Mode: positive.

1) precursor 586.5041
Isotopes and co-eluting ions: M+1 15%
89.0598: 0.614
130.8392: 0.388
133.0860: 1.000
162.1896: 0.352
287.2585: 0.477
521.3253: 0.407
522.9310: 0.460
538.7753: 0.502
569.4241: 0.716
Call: Tentative composition C34H68NO6+. Some main peaks are unassigned, so the spectrum may be mixed. Observed at 1618 s. Energy setting: 23.

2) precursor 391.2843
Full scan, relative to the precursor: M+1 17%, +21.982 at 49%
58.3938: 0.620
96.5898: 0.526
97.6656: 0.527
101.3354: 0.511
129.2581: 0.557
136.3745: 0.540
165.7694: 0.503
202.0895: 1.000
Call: Tentative composition C24H39O4+. This ion alone may not settle the call. Some main peaks are unassigned, so the spectrum may be mixed. Observed at 1621 s. Energy setting: 23.

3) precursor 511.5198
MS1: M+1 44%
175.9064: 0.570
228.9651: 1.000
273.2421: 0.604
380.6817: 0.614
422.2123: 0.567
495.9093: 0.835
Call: Reads as inorganic or metal-containing ion. Observed at 1623 s. Energy setting: 23.

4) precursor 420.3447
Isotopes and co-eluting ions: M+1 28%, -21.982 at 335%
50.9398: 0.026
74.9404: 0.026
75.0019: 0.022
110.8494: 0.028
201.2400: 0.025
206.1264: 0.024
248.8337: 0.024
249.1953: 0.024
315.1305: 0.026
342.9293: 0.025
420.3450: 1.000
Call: Ion formula C24H47NNaO3+; adduct and structure open. This ion alone may not settle the call. Observed at 1626 s. Energy setting: 23.

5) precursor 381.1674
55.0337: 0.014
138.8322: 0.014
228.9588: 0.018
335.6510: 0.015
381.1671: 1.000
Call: Tentative composition C21H26NaO5+. This ion alone may not settle the call. The spectrum may be mixed. Observed at 1636 s. Energy setting: 23.

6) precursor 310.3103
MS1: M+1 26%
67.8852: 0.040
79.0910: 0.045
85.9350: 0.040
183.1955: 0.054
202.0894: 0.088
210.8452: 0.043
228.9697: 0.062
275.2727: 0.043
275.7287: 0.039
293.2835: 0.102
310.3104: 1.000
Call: Tentative composition C20H40NO+. Observed at 1637 s. Energy setting: 23.

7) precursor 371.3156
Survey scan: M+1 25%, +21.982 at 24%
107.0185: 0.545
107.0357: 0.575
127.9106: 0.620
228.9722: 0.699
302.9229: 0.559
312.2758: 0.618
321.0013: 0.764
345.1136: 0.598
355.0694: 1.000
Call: Reads as siloxane background ion. A better scan would help confirm this. Observed at 1641 s. Energy setting: 23.

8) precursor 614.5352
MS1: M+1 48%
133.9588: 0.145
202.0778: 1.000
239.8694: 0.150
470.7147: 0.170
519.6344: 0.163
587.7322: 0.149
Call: Tentative composition C36H72NO6+. A better scan would help confirm this. Observed at 1642 s. Energy setting: 23.

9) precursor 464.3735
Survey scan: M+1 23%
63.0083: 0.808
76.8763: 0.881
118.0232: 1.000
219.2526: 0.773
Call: Tentative composition C28H50NO4+. Some main peaks are unassigned, so the spectrum may be mixed. Observed at 1645 s. Energy setting: 23.

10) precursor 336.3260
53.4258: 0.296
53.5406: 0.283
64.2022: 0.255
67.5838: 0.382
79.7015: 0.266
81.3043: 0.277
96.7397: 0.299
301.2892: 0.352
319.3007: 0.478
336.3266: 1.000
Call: Ion formula C22H42NO+; adduct and structure open. A better scan would help confirm this. Some main peaks are unassigned, so the spectrum may be mixed. Observed at 1645 s. Energy setting: 23.

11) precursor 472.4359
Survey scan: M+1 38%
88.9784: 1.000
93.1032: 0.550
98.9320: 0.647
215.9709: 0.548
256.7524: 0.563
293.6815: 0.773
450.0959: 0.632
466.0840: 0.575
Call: Tentative composition C28H58NO4+. A better scan would help confirm this. Observed at 1646 s. Energy setting: 23.

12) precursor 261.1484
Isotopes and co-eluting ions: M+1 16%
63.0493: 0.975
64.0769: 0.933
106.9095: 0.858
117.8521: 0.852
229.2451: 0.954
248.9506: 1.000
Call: Tentative composition C16H21O3+. This ion alone may not settle the call. Observed at 1648 s. Energy setting: 23.

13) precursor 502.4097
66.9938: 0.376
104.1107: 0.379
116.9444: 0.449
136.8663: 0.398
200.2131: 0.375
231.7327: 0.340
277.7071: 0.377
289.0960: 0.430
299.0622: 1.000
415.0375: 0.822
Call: Reads as siloxane background ion. A better scan would help confirm this. The spectrum may be mixed. Observed at 1649 s. Energy setting: 23.

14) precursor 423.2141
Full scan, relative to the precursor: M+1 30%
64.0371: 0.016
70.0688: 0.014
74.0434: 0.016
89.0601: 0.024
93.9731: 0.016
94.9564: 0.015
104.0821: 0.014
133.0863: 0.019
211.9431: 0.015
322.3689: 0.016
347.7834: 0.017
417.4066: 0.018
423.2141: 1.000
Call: Tentative composition C24H32NaO5+. This ion alone may not settle the call. Observed at 1650 s. Energy setting: 23.

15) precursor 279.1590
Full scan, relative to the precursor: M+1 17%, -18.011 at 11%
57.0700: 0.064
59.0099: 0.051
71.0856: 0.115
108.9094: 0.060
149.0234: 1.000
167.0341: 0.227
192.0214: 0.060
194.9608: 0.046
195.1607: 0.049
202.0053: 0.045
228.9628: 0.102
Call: [M+H]+ of C16H22O4; a weak lead is MEHP, CCCCC(CC)COC(=O)c1ccccc1C(=O)O or something close to it. Class: Benzene and substituted derivatives. Observed at 1651 s. Energy setting: 23.
Fragment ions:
  57.0700 = C4H9+
  71.0856 = C5H11+
  149.0234 = C8H5O3+ (loss of C8H18O)
  167.0341 = C8H7O4+ (loss of C8H16)
Chance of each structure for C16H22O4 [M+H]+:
  MEHP, CCCCC(CC)COC(=O)c1ccccc1C(=O)O: 33%
  Octyl hydrogen phthalate, CCCCCCCCOC(=O)c1ccccc1C(=O)O: 4%
  none of these: 63%

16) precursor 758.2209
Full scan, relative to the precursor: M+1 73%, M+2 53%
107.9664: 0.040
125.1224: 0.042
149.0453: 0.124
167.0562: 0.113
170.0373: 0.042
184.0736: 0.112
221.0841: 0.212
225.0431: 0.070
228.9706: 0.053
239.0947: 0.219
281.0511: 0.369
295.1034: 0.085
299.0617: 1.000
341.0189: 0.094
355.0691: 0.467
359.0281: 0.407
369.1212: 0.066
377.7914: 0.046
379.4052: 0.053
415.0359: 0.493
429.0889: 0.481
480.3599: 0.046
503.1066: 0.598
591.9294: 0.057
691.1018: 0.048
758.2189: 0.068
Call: Formula: undetermined. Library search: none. Observed at 1658 s. Energy setting: 23.

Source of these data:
Species: Homo sapiens
MS platform: Thermo Orbitrap Exploris 240
Preparation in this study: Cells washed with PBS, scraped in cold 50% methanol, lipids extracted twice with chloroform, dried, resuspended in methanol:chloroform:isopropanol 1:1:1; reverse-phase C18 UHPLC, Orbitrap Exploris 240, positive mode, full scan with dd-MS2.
Strain: HFF-hTERT fibroblasts
Material: cultured fibroblast cells
Treatment: HCMV infection (TB40/E-GFP)
Time: 48 hours post infection
Data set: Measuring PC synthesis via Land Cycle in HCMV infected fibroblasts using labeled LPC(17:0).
